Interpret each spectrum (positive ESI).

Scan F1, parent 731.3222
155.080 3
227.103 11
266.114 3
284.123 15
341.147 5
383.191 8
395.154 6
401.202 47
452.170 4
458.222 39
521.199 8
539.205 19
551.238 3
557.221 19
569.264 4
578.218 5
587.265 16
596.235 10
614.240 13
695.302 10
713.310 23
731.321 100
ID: Mass differences fit H2O to 713.310, 2 H2O to 695.302. Ranked ion formulas (unconfirmed): C33H51N2O16+ (100% of fragment height). Observed at 10.6 min.

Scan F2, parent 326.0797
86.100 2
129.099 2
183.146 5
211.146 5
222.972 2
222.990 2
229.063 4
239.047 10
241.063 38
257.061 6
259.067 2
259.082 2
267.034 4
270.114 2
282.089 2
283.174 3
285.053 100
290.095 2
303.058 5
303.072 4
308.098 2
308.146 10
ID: Ranked ion formulas (unconfirmed): C21H12NO3+ (53% of fragment height); C13H16N3O5S+ (59% of fragment height). Observed at 10.9 min.

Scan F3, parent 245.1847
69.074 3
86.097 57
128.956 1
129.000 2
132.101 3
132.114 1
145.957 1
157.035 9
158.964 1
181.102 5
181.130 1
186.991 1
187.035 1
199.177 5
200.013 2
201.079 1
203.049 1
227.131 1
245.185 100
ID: C12H25N2O3+; most likely C12H24N2O3 as [M+H]+. No structure assigned. This scan alone may not settle the call. Observed at 10.6 min.
Possible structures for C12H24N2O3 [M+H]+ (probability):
- Leucylleucine, CC(C)CC(N)C(=O)NC(CC(C)C)C(=O)O: 0.13
- H-Leu-Ile-OH, CCC(C)C(NC(=O)C(N)CC(C)C)C(=O)O: 0.04
- something else: 0.83

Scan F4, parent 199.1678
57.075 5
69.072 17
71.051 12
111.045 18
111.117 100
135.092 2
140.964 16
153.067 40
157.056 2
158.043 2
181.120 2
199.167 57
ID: Fragments with one fitting formula: 111.117 C8H15+. Observed at 10.7 min.

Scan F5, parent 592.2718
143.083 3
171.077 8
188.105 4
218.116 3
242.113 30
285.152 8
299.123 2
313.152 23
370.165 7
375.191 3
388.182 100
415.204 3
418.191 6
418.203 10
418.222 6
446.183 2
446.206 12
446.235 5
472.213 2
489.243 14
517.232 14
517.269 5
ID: C26H38N7O9+; most likely C26H37N7O9 as [M+H]+. No structure assigned. This scan alone may not settle the call. Observed at 10.8 min.
Possible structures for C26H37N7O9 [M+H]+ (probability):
- CC(NC(=O)CNC(=O)C1CC(O)CN1C(=O)C(Cc1ccccc1)NC(=O)CN)C(=O)NC(C)C(=O)NCC(=O)O (in silico): 0.10
- something else: 0.90

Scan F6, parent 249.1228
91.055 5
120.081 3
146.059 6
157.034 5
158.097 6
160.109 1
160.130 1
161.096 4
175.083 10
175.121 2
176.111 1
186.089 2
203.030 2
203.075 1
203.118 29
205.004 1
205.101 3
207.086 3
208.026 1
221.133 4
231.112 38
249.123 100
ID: Probably not a sample metabolite as such: calcium adduct ion, CaC9H23NO4+. Observed at 10.8 min.

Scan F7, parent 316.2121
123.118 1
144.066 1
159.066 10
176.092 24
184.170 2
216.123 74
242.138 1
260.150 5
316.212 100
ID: Assigned ions: 216.123 C10H18NO4+, 176.092 C7H14NO4+. [M+H]+ of C16H29NO5; best candidate, uncertain: COC(=O)CCC(=O)OCCN1C(C)(C)CC(O)CC1(C)C. Observed at 11.0 min.
Possible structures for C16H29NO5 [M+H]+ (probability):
- COC(=O)CCC(=O)OCCN1C(C)(C)CC(O)CC1(C)C: 0.64
- C=C(CC(=O)OC)OOCCN1C(C)(C)CC(O)CC1(C)C: 0.06
- COC(=O)CCC(=O)OCCN1C(C)(C)CCC(O)C1(C)C: 0.03
- something else: 0.27

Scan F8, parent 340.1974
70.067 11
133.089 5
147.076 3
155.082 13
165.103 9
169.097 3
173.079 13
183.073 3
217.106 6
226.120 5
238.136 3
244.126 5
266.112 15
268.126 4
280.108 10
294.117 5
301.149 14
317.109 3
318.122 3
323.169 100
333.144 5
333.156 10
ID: Mass differences fit NH3 to 323.169. Fragments with one fitting formula: 70.067 C4H8N+. Observed at 10.8 min.

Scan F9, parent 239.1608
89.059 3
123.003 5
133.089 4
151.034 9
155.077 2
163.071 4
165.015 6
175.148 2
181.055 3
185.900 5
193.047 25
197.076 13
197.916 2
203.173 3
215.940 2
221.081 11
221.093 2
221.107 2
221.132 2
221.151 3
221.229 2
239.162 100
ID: Mass differences fit H2O to 221.151. Fragments with one fitting formula: 89.059 C4H9O2+. Observed at 10.8 min.

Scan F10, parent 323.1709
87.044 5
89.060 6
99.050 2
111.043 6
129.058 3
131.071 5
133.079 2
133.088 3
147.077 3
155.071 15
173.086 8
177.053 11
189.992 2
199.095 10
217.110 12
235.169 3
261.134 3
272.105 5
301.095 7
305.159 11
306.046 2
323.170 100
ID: Mass differences fit H2O to 305.159. Fragments with one fitting formula: 89.060 C4H9O2+, 87.044 C4H7O2+. Ranked ion formulas (unconfirmed): C15H23N4O4+ (74% of fragment height). Observed at 10.8 min.

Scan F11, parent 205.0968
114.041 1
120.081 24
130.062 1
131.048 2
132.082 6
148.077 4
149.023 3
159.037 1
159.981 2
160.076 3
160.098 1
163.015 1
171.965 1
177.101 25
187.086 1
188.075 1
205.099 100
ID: Mass differences fit CO to 177.101, CH3NO to 160.076. Assigned ions: 177.101 C10H13N2O+, 160.076 C10H10NO+, 148.077 C9H10NO+, 132.082 C9H10N+, 131.048 C9H7O+, 120.081 C8H10N+. [M+H]+ of C11H12N2O2; a weak lead is O=C1CNC(=O)C(Cc2ccccc2)N1 or something close to it. Observed at 10.6 min.
Possible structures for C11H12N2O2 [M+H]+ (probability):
- O=C1CNC(=O)C(Cc2ccccc2)N1: 0.55
- something else: 0.45

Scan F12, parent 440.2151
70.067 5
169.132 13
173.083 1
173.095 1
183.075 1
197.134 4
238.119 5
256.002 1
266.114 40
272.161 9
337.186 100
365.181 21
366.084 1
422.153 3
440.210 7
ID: Mass differences fit C2H5NO2 to 365.181. Ion formula probably C19H30N5O7+. This scan alone may not settle the call. Observed at 10.9 min.
Possible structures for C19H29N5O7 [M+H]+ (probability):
- CC(C)C(NC(=O)C1CCCN1C(=O)CNC(=O)C1CCC(=O)N1)C(=O)NCC(=O)O (in silico): 0.12
- something else: 0.88

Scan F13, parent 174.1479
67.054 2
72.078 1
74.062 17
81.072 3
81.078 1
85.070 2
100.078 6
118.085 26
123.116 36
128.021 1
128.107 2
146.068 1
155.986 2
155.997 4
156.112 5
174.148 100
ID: Mass differences fit C4H8 to 118.085. Fragment formulas: 118.085 C5H12NO2+, 81.072 C6H9+, 74.062 C3H8NO+. The ion is C9H20NO2+. Observed at 10.9 min.

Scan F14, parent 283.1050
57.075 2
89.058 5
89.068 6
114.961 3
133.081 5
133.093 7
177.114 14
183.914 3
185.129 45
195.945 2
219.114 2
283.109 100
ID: Ion formula probably C14H16N2NaO3+. This scan alone may not settle the call. Observed at 10.8 min.

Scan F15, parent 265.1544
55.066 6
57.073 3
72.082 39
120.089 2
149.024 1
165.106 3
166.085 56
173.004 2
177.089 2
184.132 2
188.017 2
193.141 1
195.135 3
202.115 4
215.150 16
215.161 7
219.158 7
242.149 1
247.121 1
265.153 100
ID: Fragment formulas: 184.132 C10H18NO2+, 166.085 C9H12NO2+, 72.082 C4H10N+. [M+H]+ of C14H20N2O3; a weak lead is Valylphenylalanine, CC(C)C(N)C(=O)NC(Cc1ccccc1)C(=O)O or something close to it. Observed at 10.8 min.
Possible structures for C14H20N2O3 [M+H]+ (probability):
- Valylphenylalanine, CC(C)C(N)C(=O)NC(Cc1ccccc1)C(=O)O: 0.58
- something else: 0.42

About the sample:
Instrument: TripleTOF 5600
Preparation in this study: Cell-free supernatant lyophilized, extracted with cold acetone, resuspended in water:acetonitrile 95:5. Phenyl-Hexyl nanoLC, TripleTOF 5600+ ESI positive, data-dependent acquisition.
Study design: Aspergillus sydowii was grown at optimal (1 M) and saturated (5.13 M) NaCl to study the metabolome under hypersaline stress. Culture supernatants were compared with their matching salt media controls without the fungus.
Treatment: 1 M NaCl (optimal)
Material: culture medium
Run type: medium control
Method: TripleTOF 5600+ positive, Phenyl-Hexyl nanoLC
Project: Untargeted Metabolomics of cell-free extracts from Aspergillus sydowii grown under low- and high-salt conditions
Tags: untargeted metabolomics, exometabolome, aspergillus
